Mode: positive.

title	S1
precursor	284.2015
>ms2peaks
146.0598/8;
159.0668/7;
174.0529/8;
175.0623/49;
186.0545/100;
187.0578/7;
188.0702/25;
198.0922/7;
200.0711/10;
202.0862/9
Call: Probably not a sample metabolite as such: calcium adduct ion, CaC13H30N3O+. (p = 0.91). RT 4.9 min.

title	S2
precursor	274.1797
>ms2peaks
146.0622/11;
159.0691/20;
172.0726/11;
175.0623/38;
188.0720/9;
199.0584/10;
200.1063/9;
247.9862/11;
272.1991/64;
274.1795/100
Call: Ion formula probably C17H24NO2+. RT 5.0 min.

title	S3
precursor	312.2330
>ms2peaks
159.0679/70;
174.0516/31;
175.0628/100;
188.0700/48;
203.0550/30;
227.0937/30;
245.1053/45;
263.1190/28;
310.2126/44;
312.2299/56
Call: Ion formula probably C21H30NO+. This scan alone may not settle the call. Much of the strong signal is not assigned to this ion. RT 5.1 min.

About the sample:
Organism: Pseudomonas aeruginosa
Instrument: microTOF LC
Preparation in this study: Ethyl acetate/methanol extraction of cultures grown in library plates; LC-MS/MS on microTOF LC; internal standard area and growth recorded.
Extract: ethyl acetate/methanol
Genotype: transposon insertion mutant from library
Strain: PA14
Study: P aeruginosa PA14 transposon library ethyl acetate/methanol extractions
Keywords: proteomics
